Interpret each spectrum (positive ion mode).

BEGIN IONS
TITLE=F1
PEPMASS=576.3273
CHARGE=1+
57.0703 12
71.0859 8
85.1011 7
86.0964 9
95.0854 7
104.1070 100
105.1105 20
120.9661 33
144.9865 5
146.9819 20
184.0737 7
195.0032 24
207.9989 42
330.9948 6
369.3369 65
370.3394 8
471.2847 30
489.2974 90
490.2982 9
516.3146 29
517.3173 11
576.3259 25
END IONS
Fragments: 489.2974 C25H46O7P+, 471.2847 C23H45NaO6P+, 369.3369 C23H45O3+, 207.9989 C3H8NNaO6P+, 195.0032 C3H9NaO6P+, 104.1070 C5H14NO+. Best ion formula, uncertain: C26H52NNaO9P+. Class: Glycerophospholipids. RT = 7.6 min

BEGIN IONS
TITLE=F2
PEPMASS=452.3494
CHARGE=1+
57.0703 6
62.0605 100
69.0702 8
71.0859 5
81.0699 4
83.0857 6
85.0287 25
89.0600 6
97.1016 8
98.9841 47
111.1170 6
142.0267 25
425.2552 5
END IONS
Fragments with one fitting formula: 111.1170 C8H15+, 97.1016 C7H13+, 89.0600 C4H9O2+, 85.0287 C4H5O2+, 83.0857 C6H11+, 69.0702 C5H9+, 62.0605 C2H8NO+, 57.0703 C4H9+. Ranked ion formulas (unconfirmed): C23H51NO5P+ (score 0.40, explains 95%). RT = 7.2 min

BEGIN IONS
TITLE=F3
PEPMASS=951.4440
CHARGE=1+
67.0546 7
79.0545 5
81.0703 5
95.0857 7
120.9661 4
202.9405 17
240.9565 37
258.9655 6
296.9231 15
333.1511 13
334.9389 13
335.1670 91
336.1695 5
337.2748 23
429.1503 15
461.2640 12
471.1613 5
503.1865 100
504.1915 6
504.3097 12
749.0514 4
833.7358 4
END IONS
Fragments with one fitting formula: 95.0857 C7H11+, 67.0546 C5H7+. RT = 6.7 min

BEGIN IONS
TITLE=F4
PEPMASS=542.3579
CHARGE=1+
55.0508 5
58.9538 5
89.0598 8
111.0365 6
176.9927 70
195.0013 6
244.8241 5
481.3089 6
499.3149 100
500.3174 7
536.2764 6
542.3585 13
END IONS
Main product ions: 499.3149 C25H49NaO6P+, 176.9927 C3H7NaO5P+. Probably LPE O-22:2, C27H54NO6P, as [M+Na]+. RT = 7.8 min

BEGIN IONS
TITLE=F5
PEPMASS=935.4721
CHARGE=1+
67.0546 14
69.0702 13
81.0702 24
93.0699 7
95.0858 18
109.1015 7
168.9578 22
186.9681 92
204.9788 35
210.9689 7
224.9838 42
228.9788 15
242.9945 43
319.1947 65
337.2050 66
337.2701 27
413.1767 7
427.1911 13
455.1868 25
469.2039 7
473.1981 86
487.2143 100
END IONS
Fragments with one fitting formula: 109.1015 C8H13+, 95.0858 C7H11+, 93.0699 C7H9+, 81.0702 C6H9+, 69.0702 C5H9+, 67.0546 C5H7+. RT = 6.7 min

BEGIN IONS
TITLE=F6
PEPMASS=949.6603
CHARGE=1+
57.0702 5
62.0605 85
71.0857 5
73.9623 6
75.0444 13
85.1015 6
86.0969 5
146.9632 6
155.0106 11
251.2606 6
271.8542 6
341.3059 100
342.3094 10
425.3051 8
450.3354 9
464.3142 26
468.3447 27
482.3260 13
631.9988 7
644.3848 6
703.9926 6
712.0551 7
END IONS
Best ion formula, uncertain: C46H99N2O13P2+. Another ion of the same compound would help confirm this. RT = 7.0 min

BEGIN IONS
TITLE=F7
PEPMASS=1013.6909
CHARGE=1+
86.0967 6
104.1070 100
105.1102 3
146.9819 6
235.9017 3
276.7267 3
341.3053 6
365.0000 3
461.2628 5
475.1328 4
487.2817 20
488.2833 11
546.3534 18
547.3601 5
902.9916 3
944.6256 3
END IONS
Fragments with one fitting formula: 104.1070 C5H14NO+, 86.0967 C5H12N+. Commonly read as 104.1070 (choline), though other structures fit. RT = 7.0 min

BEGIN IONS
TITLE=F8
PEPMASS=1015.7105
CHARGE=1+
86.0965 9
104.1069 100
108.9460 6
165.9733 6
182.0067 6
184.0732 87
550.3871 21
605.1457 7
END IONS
Fragments with one fitting formula: 104.1069 C5H14NO+, 86.0965 C5H12N+. Commonly read as 104.1069 (choline), though other structures fit. RT = 7.0 min

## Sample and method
Species: Mus musculus
Instrument: Q Exactive
Extract: methanol-water (1:1)
Method: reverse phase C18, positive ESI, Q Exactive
Study: ABX 3D Mouse Plates 1-16
Keywords: 3DMouse
